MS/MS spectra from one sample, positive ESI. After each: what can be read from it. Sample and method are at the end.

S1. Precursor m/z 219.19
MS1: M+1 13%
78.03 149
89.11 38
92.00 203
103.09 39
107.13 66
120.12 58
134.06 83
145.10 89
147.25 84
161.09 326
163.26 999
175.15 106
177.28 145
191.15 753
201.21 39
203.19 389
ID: Ion formula probably C12H28OP+. The call may need more than this one scan. tR 37.5 min. Collision energy 35.

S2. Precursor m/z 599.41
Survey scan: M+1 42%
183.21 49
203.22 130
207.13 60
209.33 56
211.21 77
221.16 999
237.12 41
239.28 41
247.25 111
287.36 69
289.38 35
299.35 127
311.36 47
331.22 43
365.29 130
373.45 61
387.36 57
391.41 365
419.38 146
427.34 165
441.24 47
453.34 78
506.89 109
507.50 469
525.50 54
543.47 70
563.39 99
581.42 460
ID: Ion formula probably C40H55O4+. The call may need more than this one scan. tR 37.5 min. Collision energy 35.

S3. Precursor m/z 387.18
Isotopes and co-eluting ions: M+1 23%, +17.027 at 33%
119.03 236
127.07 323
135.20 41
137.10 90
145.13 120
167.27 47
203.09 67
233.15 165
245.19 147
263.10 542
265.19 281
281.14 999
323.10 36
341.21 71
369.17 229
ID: Ion formula probably C22H27O6+. The call may need more than this one scan. tR 37.5 min. Collision energy 35.

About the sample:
Listed for the study as a whole: Physcomitrium patens, blank sample
Acquired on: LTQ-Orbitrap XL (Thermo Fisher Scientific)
This injection: strain: Gransden; tissue: gametophore; organism: Physcomitrium patens; treatment: 14C treatment
Project: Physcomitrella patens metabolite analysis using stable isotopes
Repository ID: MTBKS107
